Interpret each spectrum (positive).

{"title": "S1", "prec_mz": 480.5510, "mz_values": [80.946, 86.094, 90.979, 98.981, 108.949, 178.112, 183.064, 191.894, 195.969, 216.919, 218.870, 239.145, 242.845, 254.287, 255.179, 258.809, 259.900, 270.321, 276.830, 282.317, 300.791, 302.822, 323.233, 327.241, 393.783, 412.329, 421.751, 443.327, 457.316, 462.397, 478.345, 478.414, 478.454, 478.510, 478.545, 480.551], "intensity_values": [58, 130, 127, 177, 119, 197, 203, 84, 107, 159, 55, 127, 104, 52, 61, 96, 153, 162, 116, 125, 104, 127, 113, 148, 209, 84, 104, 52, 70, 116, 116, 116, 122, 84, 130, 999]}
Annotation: Best ion formula, uncertain: C33H70N+. A better scan would help confirm this. Some main peaks are unassigned, so the spectrum may be mixed. tR 560 s.

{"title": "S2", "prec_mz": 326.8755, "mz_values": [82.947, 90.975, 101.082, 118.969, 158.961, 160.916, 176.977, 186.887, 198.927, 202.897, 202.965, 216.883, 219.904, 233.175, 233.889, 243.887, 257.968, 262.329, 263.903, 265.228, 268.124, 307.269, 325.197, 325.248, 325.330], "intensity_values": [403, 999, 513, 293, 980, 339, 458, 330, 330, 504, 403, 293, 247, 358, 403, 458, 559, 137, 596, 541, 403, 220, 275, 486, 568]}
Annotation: Likely inorganic or metal-containing ion. A better scan would help confirm this. Confidence 0.74. tR 566 s.

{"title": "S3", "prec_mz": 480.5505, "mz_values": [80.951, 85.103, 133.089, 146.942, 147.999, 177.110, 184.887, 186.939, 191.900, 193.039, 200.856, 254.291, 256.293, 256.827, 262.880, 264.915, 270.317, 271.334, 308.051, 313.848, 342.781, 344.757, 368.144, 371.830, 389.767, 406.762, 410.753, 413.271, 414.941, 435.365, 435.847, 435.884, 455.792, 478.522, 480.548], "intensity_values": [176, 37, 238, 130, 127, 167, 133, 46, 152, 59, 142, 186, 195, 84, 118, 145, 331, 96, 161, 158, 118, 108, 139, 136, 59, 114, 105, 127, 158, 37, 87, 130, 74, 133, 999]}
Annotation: Best ion formula, uncertain: C33H70N+. Some main peaks are unassigned, so the spectrum may be mixed. tR 556 s.

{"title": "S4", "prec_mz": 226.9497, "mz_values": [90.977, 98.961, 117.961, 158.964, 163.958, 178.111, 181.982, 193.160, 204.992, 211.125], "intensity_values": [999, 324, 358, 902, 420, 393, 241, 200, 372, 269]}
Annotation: Probably not a sample metabolite as such: salt cluster ion, C3HO4F3Na3+. A better scan would help confirm this. Confidence 0.95. tR 566 s.

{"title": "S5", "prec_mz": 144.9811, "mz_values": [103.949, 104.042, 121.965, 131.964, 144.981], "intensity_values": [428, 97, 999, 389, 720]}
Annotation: Probably not a sample metabolite as such: iron adduct ion, FeC3H7NO2+. A better scan would help confirm this. Confidence 0.91. tR 557 s.

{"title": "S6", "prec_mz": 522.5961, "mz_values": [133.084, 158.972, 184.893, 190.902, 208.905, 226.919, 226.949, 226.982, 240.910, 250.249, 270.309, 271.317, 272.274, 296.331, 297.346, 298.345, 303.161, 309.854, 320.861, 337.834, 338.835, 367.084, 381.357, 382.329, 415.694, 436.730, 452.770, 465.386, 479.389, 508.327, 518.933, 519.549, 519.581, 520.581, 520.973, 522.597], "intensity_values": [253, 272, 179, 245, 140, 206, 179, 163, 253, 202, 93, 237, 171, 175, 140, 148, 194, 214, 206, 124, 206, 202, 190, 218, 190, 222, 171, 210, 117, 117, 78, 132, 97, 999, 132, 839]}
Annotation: Best ion formula, uncertain: C36H76N+. Some main peaks are unassigned, so the spectrum may be mixed. tR 558 s.

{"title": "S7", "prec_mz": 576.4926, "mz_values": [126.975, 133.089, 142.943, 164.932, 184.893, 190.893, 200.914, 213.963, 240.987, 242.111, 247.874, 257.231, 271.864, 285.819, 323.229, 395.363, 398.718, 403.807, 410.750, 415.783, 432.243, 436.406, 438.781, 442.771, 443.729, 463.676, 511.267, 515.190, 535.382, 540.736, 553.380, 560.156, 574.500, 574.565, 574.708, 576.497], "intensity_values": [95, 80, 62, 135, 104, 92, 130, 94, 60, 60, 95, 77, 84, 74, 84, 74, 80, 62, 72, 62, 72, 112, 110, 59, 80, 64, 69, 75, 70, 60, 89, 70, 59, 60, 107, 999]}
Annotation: Best ion formula, uncertain: C34H67NNaO4+. This ion alone may not settle the call. tR 560 s.

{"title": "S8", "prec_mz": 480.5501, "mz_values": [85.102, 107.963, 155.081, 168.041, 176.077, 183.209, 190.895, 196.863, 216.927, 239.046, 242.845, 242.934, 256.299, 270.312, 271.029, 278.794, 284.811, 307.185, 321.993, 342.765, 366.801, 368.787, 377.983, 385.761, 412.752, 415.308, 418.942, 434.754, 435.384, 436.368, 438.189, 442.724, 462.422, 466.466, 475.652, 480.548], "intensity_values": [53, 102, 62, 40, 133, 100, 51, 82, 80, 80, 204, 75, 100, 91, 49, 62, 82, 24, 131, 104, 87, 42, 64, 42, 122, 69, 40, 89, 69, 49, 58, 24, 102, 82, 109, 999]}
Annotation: Best ion formula, uncertain: C33H70N+. tR 564 s.

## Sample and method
Sample origin: Homo sapiens
Mass spectrometer: maXis
Study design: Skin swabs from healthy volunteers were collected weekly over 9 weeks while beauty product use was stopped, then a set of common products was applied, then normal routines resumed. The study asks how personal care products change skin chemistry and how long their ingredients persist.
Sample metadata: treatment: personal products before study; material: skin swab, Foot; method: C18 positive ESI, maXis Q-TOF; time: week 0.5; clinical group: healthy
Title: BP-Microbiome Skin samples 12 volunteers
